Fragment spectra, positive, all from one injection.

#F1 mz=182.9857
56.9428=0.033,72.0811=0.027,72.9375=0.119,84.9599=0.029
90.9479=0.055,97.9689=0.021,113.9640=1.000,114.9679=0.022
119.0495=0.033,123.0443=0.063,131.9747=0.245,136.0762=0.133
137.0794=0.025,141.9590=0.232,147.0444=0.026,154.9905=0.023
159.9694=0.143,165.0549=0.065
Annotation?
Likely inorganic or metal-containing ion. Observed at 34 s.

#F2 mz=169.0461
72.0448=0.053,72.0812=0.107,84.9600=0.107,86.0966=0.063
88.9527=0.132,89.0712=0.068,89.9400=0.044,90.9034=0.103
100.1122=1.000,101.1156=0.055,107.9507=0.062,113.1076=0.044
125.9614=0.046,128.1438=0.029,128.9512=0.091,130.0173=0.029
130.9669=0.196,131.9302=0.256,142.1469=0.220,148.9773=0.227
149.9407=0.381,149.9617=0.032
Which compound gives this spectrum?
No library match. Formula: undetermined. Observed at 35 s.

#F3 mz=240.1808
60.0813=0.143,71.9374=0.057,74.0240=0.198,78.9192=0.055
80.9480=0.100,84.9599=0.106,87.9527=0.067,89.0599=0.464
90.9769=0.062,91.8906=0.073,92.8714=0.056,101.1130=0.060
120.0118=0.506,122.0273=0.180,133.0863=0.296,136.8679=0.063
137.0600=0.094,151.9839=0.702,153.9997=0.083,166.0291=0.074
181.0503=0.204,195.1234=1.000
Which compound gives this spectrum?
Ion formula probably C10H26NO5+. Observed at 34 s.

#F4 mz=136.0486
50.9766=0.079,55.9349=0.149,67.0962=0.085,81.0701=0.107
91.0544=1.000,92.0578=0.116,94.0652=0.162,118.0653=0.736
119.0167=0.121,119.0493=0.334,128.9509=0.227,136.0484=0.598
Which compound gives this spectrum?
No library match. Formula: undetermined. Small ions: 81.0701 C6H9+. Observed at 32 s.

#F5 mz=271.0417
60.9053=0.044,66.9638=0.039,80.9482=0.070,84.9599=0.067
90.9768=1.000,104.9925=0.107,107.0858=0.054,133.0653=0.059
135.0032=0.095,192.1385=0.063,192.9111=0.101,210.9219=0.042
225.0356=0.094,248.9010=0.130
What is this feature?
Likely inorganic or metal-containing ion. Observed at 40 s.

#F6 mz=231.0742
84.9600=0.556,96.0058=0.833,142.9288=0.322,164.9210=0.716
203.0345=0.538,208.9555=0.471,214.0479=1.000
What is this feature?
Likely Kynurenine, Nc1ccccc1C(=O)CC(N)C(=O)O (C10H12N2O3, [M+Na]+). Observed at 34 s.

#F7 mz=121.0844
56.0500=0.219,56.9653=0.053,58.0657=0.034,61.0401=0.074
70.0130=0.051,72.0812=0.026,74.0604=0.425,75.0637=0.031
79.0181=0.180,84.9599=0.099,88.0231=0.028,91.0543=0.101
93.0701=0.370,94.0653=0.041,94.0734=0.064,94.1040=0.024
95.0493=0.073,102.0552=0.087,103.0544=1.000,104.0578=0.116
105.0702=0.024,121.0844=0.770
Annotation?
Ion formula C8H10N+; adduct and structure open. What was isolated is the M+1 isotope of that ion. Observed at 35 s.

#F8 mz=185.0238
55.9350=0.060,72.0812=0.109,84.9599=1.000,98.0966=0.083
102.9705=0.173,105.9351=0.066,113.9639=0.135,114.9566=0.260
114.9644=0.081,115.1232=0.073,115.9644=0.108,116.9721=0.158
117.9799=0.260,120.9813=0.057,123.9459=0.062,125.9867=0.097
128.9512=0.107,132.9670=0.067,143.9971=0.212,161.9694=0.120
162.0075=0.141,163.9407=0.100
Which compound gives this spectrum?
Likely inorganic or metal-containing ion. Observed at 39 s.

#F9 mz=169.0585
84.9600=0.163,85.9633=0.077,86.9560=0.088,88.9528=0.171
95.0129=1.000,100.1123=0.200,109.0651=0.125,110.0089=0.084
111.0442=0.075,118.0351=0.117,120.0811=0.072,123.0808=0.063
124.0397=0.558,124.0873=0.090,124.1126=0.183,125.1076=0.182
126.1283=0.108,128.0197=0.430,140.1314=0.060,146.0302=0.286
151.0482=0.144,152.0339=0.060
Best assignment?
Ion formula probably C5H10N2NaO3+. This scan alone may not settle the call. Some main peaks are unassigned, so the spectrum may be mixed. Observed at 37 s.

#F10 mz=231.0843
60.0813=0.055,85.0286=0.489 "C4H5O2+",158.9280=0.044,164.9207=0.070
173.0809=0.068 "C8H13O4+",186.2215=0.040,192.9115=0.060,203.0703=0.045
208.9552=0.079,210.2035=0.045,231.0843=1.000 "C8H16NaO6+ (precursor)"
Best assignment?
C8H16NaO6+; most likely C8H16O6 as [M+Na]+. No structure assigned. This scan alone may not settle the call. Observed at 36 s.
Ranked candidates for C8H16O6 [M+Na]+: Eleutheroside C, CCOC1OC(CO)C(O)C(O)C1O 12% | 2-(2-hydroxyethoxy)-6-methyloxane-3,4,5-triol, CC1OC(OCCO)C(O)C(O)C1O 3% | something else 85%

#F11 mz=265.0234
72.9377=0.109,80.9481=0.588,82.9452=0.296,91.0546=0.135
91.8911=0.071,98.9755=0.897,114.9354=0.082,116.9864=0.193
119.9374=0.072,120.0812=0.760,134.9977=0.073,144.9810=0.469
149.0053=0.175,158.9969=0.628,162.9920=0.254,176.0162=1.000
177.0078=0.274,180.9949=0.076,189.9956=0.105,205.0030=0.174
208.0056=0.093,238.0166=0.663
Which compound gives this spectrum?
Reads as calcium adduct ion (CaC7H13O8+). This scan alone may not settle the call. Observed at 32 s.

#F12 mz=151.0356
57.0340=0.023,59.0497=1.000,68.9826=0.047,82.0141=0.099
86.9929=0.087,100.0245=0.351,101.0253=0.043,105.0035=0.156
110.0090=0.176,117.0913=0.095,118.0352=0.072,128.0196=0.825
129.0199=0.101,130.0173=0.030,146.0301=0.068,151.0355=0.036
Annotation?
Reads as magnesium adduct ion (MgC5H7N2O2+). This scan alone may not settle the call. Observed at 38 s.

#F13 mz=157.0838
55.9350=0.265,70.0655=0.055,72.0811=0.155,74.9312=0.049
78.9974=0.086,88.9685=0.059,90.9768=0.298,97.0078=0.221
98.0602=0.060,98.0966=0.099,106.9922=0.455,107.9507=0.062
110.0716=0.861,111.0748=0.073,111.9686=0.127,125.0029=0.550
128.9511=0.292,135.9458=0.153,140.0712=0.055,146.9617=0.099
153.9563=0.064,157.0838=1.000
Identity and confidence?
Ion formula probably C6H14NaO3+. This ion alone may not settle the call. Some main peaks are unassigned, so the spectrum may be mixed. Observed at 34 s.

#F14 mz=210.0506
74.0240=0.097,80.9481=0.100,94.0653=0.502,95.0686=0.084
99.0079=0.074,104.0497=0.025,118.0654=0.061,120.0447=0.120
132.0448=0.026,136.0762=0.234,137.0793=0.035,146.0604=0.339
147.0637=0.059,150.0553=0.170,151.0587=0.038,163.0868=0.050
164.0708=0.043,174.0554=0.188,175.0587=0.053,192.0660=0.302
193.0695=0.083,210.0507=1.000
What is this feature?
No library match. Formula: undetermined. Small ions: 99.0079 C4H3O3+, 74.0240 C2H4NO2+. Observed at 33 s.

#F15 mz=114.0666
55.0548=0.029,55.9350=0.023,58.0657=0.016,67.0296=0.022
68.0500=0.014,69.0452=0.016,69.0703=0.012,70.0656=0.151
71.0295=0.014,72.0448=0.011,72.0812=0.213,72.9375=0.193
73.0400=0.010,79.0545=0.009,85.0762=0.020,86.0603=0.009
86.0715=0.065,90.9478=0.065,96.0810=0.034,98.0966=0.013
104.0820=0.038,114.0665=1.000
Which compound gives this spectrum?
Ion formula probably C4H8N3O+. Observed at 37 s.

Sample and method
Source: Homo sapiens
Acquired on: Q Exactive
Study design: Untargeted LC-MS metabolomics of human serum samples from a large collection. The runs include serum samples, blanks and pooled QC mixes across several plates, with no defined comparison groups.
Material: serum
Title: U19 T1000 Serum Untargeted Metabolomics
